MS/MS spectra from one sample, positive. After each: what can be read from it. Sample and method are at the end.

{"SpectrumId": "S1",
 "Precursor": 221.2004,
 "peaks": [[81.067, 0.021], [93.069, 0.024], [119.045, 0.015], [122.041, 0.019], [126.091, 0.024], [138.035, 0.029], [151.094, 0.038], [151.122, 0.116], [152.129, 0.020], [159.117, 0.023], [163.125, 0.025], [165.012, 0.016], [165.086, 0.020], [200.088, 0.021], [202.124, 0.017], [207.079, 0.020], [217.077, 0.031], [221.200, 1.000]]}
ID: Tentative composition C14H25N2+. This scan alone may not settle the call. Eluted at 170 s.

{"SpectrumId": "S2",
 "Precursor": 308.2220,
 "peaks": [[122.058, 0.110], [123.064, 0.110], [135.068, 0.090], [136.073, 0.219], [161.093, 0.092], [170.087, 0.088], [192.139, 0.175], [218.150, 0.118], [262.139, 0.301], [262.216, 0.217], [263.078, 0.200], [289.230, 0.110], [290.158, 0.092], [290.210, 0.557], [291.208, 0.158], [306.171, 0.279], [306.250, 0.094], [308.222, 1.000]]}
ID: C18H30NO3+; most likely C18H29NO3 as [M+H]+. No structure assigned. Eluted at 175 s.

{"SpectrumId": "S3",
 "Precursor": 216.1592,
 "peaks": [[85.064, 0.172, "C5H9O+"], [86.096, 0.907, "C5H12N+"], [87.101, 0.088], [97.062, 0.039], [99.080, 0.048, "C6H11O+"], [109.100, 0.041, "C8H13+"], [118.085, 0.178, "C5H12NO2+ loss of C6H10O"], [119.087, 0.036], [131.085, 0.039], [132.100, 1.000], [133.104, 0.043], [170.153, 0.259, "C10H20NO+ loss of CH2O2"], [175.094, 0.043], [183.040, 0.059], [185.040, 0.061], [186.159, 0.050], [198.154, 0.048], [216.163, 0.084]]}
ID: C11H22NO3+; most likely C11H21NO3 as [M+H]+. No structure assigned. Class: Carboxylic acids and derivatives. This scan alone may not settle the call. Eluted at 176 s.

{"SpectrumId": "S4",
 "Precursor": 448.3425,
 "peaks": [[100.076, 0.042, "C5H10NO+"], [110.061, 0.023], [121.102, 0.023], [128.070, 0.240, "C6H10NO2+"], [129.069, 0.026], [140.107, 0.022], [156.102, 0.025], [161.133, 0.087, "C12H17+"], [255.210, 0.040, "C19H27+"], [271.211, 0.032], [273.221, 0.031], [404.291, 0.035], [428.315, 1.000], [429.321, 0.276], [430.332, 0.912, "C27H44NO3+ loss of H2O"], [431.339, 0.177, "C27H45NO3+•"], [432.339, 0.058], [448.339, 0.064, "C27H46NO4+ precursor"]]}
ID: Ion formula C27H46NO4+; adduct and structure open. Eluted at 177 s.

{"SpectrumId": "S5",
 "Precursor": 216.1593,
 "peaks": [[82.079, 0.035], [85.065, 0.215, "C5H9O+"], [86.069, 0.020], [86.097, 0.638, "C5H12N+"], [87.099, 0.041], [95.086, 0.022], [118.084, 0.132], [123.079, 0.023], [132.077, 0.028], [132.102, 1.000, "C6H14NO2+ loss of C5H8O"], [132.132, 0.027], [133.103, 0.053], [145.091, 0.020], [165.161, 0.034], [170.156, 0.133], [172.066, 0.032], [175.072, 0.020], [184.133, 0.022]]}
ID: C11H22NO3+; most likely C11H21NO3 as [M+H]+. No structure assigned. This scan alone may not settle the call. Eluted at 178 s.

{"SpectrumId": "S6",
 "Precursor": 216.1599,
 "peaks": [[81.068, 0.025], [85.065, 0.267, "C5H9O+"], [86.097, 0.553, "C5H12N+"], [101.062, 0.020], [118.087, 0.114, "C5H12NO2+ loss of C6H10O"], [127.121, 0.028], [132.102, 1.000, "C6H14NO2+ loss of C5H8O"], [133.105, 0.078], [150.090, 0.033], [169.141, 0.044], [170.157, 0.269], [171.154, 0.044], [182.187, 0.023], [197.109, 0.027], [198.151, 0.096], [200.199, 0.096], [213.783, 0.022], [216.158, 0.290, "C11H22NO3+ precursor"]]}
ID: C11H22NO3+; most likely C11H21NO3 as [M+H]+. No structure assigned. Class: Carboxylic acids and derivatives. This scan alone may not settle the call. Eluted at 178 s.

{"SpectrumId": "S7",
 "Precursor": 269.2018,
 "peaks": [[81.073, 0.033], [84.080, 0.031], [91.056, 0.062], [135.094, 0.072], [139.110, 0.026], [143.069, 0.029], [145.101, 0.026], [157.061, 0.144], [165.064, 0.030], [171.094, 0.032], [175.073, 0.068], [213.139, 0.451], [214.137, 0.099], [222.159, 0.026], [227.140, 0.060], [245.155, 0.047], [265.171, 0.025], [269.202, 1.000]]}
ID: Tentative composition C18H25N2+. This scan alone may not settle the call. Eluted at 179 s.

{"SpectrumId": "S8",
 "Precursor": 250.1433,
 "peaks": [[79.057, 0.093], [91.054, 0.117, "C7H7+"], [105.070, 1.000, "C8H9+"], [108.080, 0.125, "C7H10N+"], [118.084, 0.822], [120.081, 0.487, "C8H10N+"], [122.076, 0.111], [133.068, 0.117], [136.089, 0.175, "C9H12O+•"], [166.085, 0.251, "C9H12NO2+ loss of C5H8O"], [187.104, 0.082], [191.146, 0.079], [203.125, 0.131], [204.141, 0.230], [205.141, 0.082], [221.145, 0.096], [232.139, 0.146], [250.146, 0.143]]}
ID: Ion formula C14H20NO3+; adduct and structure open. This scan alone may not settle the call. Eluted at 179 s.

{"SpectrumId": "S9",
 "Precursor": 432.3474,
 "peaks": [[84.083, 0.057], [112.075, 0.184, "C6H10NO+"], [113.078, 0.015], [119.081, 0.016], [124.113, 0.030], [147.118, 0.023], [161.133, 0.073], [162.133, 0.014], [255.209, 0.032], [273.224, 0.026], [293.208, 0.018], [414.228, 0.020], [414.337, 1.000, "C27H44NO2+ loss of H2O"], [415.339, 0.195], [416.341, 0.047], [430.224, 0.015], [430.318, 0.018], [432.346, 0.017, "C27H46NO3+ precursor"]]}
ID: Ion formula C27H46NO3+; adduct and structure open. This scan alone may not settle the call. Eluted at 182 s.

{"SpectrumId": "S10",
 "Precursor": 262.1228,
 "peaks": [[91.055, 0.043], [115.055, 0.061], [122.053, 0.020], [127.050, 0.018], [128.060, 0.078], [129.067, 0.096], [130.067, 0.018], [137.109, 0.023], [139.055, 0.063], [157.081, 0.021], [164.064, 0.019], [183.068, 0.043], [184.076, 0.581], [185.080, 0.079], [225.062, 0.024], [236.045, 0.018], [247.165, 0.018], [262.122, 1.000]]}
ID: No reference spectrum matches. Formula candidates: C18H16NO+ (score 0.64, explains 32%). The first would be C18H15NO as [M+H]+. If C18H16NO+: fragment formulas: 184.076 C12H10NO+, 139.055 C11H7+. Losses from the precursor: C6H6 to 184.076. Eluted at 182 s.

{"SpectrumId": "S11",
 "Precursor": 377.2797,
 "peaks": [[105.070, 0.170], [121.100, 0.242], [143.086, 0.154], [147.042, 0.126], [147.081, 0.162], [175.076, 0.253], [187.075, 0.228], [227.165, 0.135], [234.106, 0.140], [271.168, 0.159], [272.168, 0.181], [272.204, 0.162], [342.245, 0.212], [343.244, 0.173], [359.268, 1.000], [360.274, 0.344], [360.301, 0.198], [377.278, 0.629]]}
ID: Tentative composition C22H37N2O3+. This scan alone may not settle the call. Eluted at 184 s.

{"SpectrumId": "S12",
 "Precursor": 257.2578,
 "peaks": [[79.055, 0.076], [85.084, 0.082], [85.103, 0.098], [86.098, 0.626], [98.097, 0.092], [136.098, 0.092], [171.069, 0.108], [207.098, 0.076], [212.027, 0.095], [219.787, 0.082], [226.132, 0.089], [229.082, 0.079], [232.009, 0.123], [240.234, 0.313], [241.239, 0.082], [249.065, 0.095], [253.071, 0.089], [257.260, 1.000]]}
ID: Tentative composition C15H33N2O+. This scan alone may not settle the call. Eluted at 184 s.

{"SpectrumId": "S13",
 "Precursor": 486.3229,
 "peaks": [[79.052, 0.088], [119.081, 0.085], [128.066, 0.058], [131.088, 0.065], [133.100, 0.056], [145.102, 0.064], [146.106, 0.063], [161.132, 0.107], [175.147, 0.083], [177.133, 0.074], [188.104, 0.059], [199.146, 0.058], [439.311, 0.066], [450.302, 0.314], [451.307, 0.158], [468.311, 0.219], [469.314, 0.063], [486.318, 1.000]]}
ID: Tentative composition C29H44NO5+. This scan alone may not settle the call. Eluted at 185 s.

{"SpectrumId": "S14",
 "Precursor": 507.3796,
 "peaks": [[115.086, 0.292, "C5H11N2O+"], [116.070, 0.104, "C5H10NO2+"], [119.086, 0.059, "C9H11+"], [133.098, 0.103], [135.116, 0.061, "C10H15+"], [145.101, 0.063, "C11H13+"], [147.119, 0.046], [211.149, 0.068], [213.165, 0.064, "C16H21+"], [227.182, 0.054], [229.157, 0.046, "C16H21O+"], [321.259, 0.075], [339.268, 0.079], [453.346, 0.069, "C29H45N2O2+ loss of 3 H2O"], [471.360, 0.105, "C29H47N2O3+ loss of 2 H2O"], [489.373, 0.188], [490.366, 0.054], [507.379, 1.000, "C29H51N2O5+ precursor"]]}
ID: C29H51N2O5+; most likely C29H50N2O5 as [M+H]+. No structure assigned. Eluted at 186 s.
Ranked candidates for C29H50N2O5 [M+H]+: CC(CCC(=O)NCCCC(N)C(=O)O)C1CCC2C3CCC4CC(O)CCC4(C)C3CC(O)C12C (in silico): 9%; CC(CCC(=O)NCCCCC(=O)NO)C1CCC2C3C(O)CC4CC(O)CCC4(C)C3CCC12C: 7%; CC(CCC(=O)NCCCC(N)C(=O)O)C1CCC2C3C(O)CC4CC(O)CCC4(C)C3CCC12C (in silico): 3%; not listed: 81%

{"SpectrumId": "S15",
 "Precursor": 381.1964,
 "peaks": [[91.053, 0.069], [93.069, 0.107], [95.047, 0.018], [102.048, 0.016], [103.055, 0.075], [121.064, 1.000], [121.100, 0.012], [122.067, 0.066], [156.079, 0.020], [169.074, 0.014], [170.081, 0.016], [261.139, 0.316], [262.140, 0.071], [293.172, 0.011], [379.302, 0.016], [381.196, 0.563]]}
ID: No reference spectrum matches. No formula scored well. Fragments with one fitting formula: 103.055 C8H7+, 93.069 C7H9+, 91.053 C7H7+. Eluted at 188 s.

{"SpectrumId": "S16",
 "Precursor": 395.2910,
 "peaks": [[81.071, 0.066], [87.092, 0.259, "C4H11N2+"], [88.076, 0.054, "C4H10NO+"], [129.067, 0.059], [147.080, 0.087, "C10H11O+"], [151.074, 0.048], [163.075, 0.074, "C10H11O2+"], [175.076, 0.047, "C11H11O2+"], [245.191, 0.057, "C17H25O+"], [255.172, 0.047], [273.184, 0.058], [330.242, 0.099, "C21H32NO2+ loss of CH7NO2"], [359.271, 0.376, "C22H35N2O2+ loss of 2 H2O"], [360.260, 0.109], [377.281, 1.000, "C22H37N2O3+ loss of H2O"], [378.284, 0.264], [393.308, 0.056], [395.291, 0.352, "C22H39N2O4+ precursor"]]}
ID: Tentative composition C22H39N2O4+. This scan alone may not settle the call. Eluted at 188 s.

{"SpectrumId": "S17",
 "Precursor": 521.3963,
 "peaks": [[84.080, 0.136, "C5H10N+"], [121.101, 0.061, "C9H13+"], [129.101, 0.157, "C6H13N2O+"], [130.086, 0.149, "C6H12NO2+"], [131.085, 0.059, "C10H11+"], [143.084, 0.064, "C11H11+"], [145.106, 0.052], [147.112, 0.100, "C6H15N2O2+"], [159.119, 0.062], [197.132, 0.056, "C15H17+"], [201.165, 0.056, "C15H21+"], [229.158, 0.091, "C16H21O+"], [321.258, 0.082], [369.195, 0.070], [485.364, 0.123], [486.371, 0.056], [503.383, 0.214, "C30H51N2O4+ loss of H2O"], [521.396, 1.000, "C30H53N2O5+ precursor"]]}
ID: C30H53N2O5+; most likely C30H52N2O5 as [M+H]+. No structure assigned. Eluted at 188 s.
Ranked candidates for C30H52N2O5 [M+H]+: Lys-CDCA, CC(CCC(=O)NC(CCCCN)C(=O)O)C1CCC2C3C(O)CC4CC(O)CCC4(C)C3CCC12C: 11%; CC(CCC(=O)NCCCCC(N)C(=O)O)C1CCC2C3C(O)CC4CC(O)CCC4(C)C3CCC12C (in silico): 6%; CC(CCC(=O)NCCCCCC(=O)NO)C1CCC2C3C(O)CC4CC(O)CCC4(C)C3CCC12C: 5%; CC(CCC(=O)NCCCCC(N)C(=O)O)C1CCC2C3CCC4CC(O)CCC4(C)C3CC(O)C12C: 3%; not listed: 75%

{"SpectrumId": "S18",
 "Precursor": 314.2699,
 "peaks": [[83.085, 0.065, "C6H11+"], [107.049, 0.074, "C7H7O+"], [108.055, 0.087], [114.128, 1.000, "C7H16N+"], [115.134, 0.074], [117.068, 0.106], [121.065, 0.200, "C8H9O+"], [128.143, 0.867, "C8H18N+"], [129.146, 0.156], [149.059, 0.068], [158.069, 0.062], [165.125, 0.130], [171.091, 0.159], [186.148, 0.174, "C10H20NO2+"], [261.138, 0.088], [277.223, 0.080], [279.222, 0.067], [314.271, 0.245, "C18H36NO3+ precursor"]]}
ID: Tentative composition C18H36NO3+. Eluted at 189 s.

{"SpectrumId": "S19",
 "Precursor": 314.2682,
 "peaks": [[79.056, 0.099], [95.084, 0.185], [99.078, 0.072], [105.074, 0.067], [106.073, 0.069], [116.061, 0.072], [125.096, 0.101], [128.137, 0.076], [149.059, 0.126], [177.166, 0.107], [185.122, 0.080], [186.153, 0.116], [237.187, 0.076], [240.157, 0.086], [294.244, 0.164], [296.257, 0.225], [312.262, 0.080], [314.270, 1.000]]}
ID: Ion formula C18H36NO3+; adduct and structure open. Eluted at 191 s.

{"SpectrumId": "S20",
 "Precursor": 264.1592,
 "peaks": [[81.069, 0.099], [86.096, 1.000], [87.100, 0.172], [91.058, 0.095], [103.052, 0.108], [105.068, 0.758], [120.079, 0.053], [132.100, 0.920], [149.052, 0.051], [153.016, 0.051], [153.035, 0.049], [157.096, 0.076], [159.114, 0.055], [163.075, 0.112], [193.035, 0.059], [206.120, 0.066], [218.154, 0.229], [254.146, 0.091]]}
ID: Ion formula C15H22NO3+; adduct and structure open. This scan alone may not settle the call. Some main peaks are unassigned, so the spectrum may be mixed. Eluted at 192 s.

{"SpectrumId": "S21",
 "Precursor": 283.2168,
 "peaks": [[79.058, 0.014], [91.054, 0.055, "C7H7+"], [133.106, 0.014], [163.121, 0.013], [165.008, 0.013], [176.074, 0.015], [186.113, 0.018], [187.094, 0.019], [191.034, 0.015], [192.159, 0.026], [207.138, 0.015], [211.118, 0.015], [213.137, 0.242, "C14H17N2+ loss of C5H10"], [214.140, 0.034], [215.102, 0.014], [240.168, 0.014], [264.124, 0.014], [283.216, 1.000, "C19H27N2+ precursor"]]}
ID: C19H27N2+; most likely C19H26N2 as [M+H]+. No structure assigned. Eluted at 192 s.

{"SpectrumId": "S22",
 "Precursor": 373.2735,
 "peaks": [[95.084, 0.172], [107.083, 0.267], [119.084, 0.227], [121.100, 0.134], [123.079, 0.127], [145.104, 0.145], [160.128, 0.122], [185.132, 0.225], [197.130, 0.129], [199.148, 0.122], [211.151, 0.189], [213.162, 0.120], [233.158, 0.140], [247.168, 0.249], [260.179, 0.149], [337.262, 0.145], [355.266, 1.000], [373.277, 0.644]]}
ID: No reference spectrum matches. No formula scored well. Eluted at 192 s.

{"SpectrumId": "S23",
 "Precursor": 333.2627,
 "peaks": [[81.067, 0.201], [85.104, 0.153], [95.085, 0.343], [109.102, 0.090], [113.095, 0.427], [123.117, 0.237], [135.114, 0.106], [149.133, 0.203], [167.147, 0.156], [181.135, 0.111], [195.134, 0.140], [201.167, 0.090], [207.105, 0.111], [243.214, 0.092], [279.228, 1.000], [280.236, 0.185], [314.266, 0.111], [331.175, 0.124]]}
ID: Ion formula C18H37O5+; adduct and structure open. This scan alone may not settle the call. Eluted at 192 s.

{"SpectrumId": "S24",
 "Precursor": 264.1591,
 "peaks": [[86.096, 0.202, "C5H12N+"], [95.076, 0.056], [109.069, 0.061], [120.080, 1.000, "C8H10N+"], [121.084, 0.096], [132.099, 0.111], [139.007, 0.089], [153.093, 0.071], [166.086, 0.553, "C9H12NO2+ loss of C6H10O"], [167.140, 0.056], [218.150, 0.106], [224.123, 0.096], [231.185, 0.059], [234.110, 0.073], [242.105, 0.082], [242.136, 0.056], [244.177, 0.056], [262.223, 0.073]]}
ID: C15H22NO3+; most likely C15H21NO3 as [M+H]+. No structure assigned. This scan alone may not settle the call. Eluted at 193 s.
Ranked candidates for C15H21NO3 [M+H]+: Phe-C6:0, CCCCCC(=O)NC(Cc1ccccc1)C(=O)O: 28%; 2-(4-methylpentanoylamino)-3-phenylpropanoic acid, CC(C)CCC(=O)NC(Cc1ccccc1)C(=O)O: 18%; not listed: 54%

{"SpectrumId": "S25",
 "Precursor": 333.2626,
 "peaks": [[81.069, 0.188, "C6H9+"], [91.054, 0.130, "C7H7+"], [95.086, 0.338, "C7H11+"], [109.102, 0.228, "C8H13+"], [113.098, 0.201], [114.098, 0.111], [137.131, 0.095], [149.131, 0.201, "C11H17+"], [163.150, 0.089], [165.129, 0.100], [195.139, 0.102], [213.149, 0.113], [243.207, 0.186], [261.220, 0.186, "C18H29O+ loss of H8O4"], [279.231, 1.000, "C18H31O2+ loss of 3 H2O"], [280.236, 0.327], [297.249, 0.184], [314.267, 0.210]]}
ID: Tentative composition C18H37O5+. Eluted at 193 s.
Ranked candidates for C18H36O5 [M+H]+: Isophloionolic acid, O=C(O)CCCCCCCC(O)C(O)CCCCCCCCO: 7%; 9,10,13-trihydroxystearic acid, CCCCCC(O)CCC(O)C(O)CCCCCCCC(=O)O: 4%; 9,10,12-trihydroxyoctadecanoic acid, CCCCCCC(O)CC(O)C(O)CCCCCCCC(=O)O: 4%; not listed: 85%

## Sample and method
Organism or sample type: Homo sapiens
Instrument: maXis
Clinical group: healthy
Material: feces
Extract: methanol-water (1:1)
Method: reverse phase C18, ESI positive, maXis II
Study: twin study
Keywords: fecal, NAFLD, twins
